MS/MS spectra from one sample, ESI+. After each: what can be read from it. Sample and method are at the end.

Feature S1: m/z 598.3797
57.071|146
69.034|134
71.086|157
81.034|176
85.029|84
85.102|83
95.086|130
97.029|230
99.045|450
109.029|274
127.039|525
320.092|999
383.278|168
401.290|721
Main product ions: 401.290 C22H41O6+, 127.039 C6H7O3+. Likely formula C28H52O12 ([M+NH4]+, ion C28H56NO12+). Collision energy 27.5.

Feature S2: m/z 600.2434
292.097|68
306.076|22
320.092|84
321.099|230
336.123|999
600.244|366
Tentative formulas, best first: C31H38NO11+ 0.72. Assuming C31H38NO11+: fragments: 336.123 C20H18NO4+, 320.092 C19H14NO4+. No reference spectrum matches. Collision energy 27.5.

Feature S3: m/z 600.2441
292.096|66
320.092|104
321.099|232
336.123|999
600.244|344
Tentative formulas, best first: C31H38NO11+ 0.66. Assuming C31H38NO11+: fragments: 336.123 C20H18NO4+, 320.092 C19H14NO4+, 292.096 C18H14NO3+. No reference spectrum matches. Collision energy 27.5.

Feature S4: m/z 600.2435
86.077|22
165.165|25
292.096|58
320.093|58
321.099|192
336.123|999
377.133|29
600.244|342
Tentative formulas, best first: C31H38NO11+ 0.59. Assuming C31H38NO11+: fragments: 336.123 C20H18NO4+, 320.093 C19H14NO4+. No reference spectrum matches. Collision energy 27.5.

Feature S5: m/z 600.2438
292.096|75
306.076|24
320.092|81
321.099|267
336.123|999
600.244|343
Tentative formulas, best first: C31H38NO11+ 0.70. Assuming C31H38NO11+: fragment formulas: 336.123 C20H18NO4+, 320.092 C19H14NO4+, 292.096 C18H14NO3+. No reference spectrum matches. Collision energy 27.5.

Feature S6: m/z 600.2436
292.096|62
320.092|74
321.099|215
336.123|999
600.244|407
Tentative formulas, best first: C31H38NO11+ 0.65. Assuming C31H38NO11+: fragment formulas: 336.123 C20H18NO4+, 320.092 C19H14NO4+, 292.096 C18H14NO3+. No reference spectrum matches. Collision energy 27.5.

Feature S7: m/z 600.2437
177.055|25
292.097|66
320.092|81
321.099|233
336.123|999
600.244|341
Tentative formulas, best first: C31H38NO11+ 0.72. Assuming C31H38NO11+: fragment formulas: 336.123 C20H18NO4+, 320.092 C19H14NO4+, 292.097 C18H14NO3+. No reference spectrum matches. Collision energy 27.5.

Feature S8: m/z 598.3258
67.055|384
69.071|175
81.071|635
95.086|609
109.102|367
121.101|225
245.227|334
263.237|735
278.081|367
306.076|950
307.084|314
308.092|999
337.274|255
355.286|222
Fragments: 263.237 C18H31O+, 95.086 C7H11+, 81.071 C6H9+. Ion formula C27H52NO11S+; adduct and structure open. Collision energy 27.5.

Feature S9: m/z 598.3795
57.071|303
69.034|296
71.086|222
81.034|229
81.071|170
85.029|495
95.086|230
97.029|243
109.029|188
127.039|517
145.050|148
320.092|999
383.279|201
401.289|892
Fragment formulas: 401.289 C22H41O6+, 127.039 C6H7O3+, 85.029 C4H5O2+, 57.071 C4H9+. Likely formula C28H52O12 ([M+NH4]+, ion C28H56NO12+). Collision energy 27.5.

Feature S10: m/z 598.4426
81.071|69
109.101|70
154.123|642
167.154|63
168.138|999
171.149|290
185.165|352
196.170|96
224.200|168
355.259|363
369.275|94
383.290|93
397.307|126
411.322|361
Assigned ions: 411.322 C23H43N2O4+, 355.259 C19H35N2O4+, 168.138 C10H18NO+, 154.123 C9H16NO+. Tentative composition C32H60N3O7+. Collision energy 27.5.

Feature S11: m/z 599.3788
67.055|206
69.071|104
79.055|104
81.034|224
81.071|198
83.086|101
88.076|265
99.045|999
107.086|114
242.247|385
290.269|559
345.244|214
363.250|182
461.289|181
Small ions: 107.086 C8H11+, 99.045 C5H7O2+, 88.076 C4H10NO+, 83.086 C6H11+, 79.055 C6H7+, 69.071 C5H9+. Formula: undetermined. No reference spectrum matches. Collision energy 27.5.

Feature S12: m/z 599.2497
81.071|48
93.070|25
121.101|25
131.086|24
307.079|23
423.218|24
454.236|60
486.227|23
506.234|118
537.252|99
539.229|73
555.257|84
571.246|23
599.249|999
Mass differences fit C2H4O2 to 539.229, C6H8O6 to 423.218. Small ions: 131.086 C10H11+, 121.101 C9H13+, 93.070 C7H9+, 81.071 C6H9+. Formula: undetermined. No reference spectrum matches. Collision energy 27.5.

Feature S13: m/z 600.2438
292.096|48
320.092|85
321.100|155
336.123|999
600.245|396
Tentative formulas, best first: C31H38NO11+ 0.67. Assuming C31H38NO11+: main product ions: 336.123 C20H18NO4+, 320.092 C19H14NO4+, 292.096 C18H14NO3+. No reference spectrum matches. Collision energy 27.5.

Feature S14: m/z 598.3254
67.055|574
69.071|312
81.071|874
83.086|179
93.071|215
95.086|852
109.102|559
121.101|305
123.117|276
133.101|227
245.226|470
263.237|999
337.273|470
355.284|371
Assigned ions: 263.237 C18H31O+, 95.086 C7H11+, 81.071 C6H9+, 67.055 C5H7+. A weak lead: SQMG 18:2, C27H48O11S, [M+NH4]+. Collision energy 27.5.

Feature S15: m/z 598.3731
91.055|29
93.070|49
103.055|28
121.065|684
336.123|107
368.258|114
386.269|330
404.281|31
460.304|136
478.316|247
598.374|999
Fragments: 386.269 C24H36NO3+, 121.065 C8H9O+. Tentative composition C35H52NO7+. Collision energy 27.5.

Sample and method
Source given for the study: Coptis chinensis
Instrument: Q Exactive
Project: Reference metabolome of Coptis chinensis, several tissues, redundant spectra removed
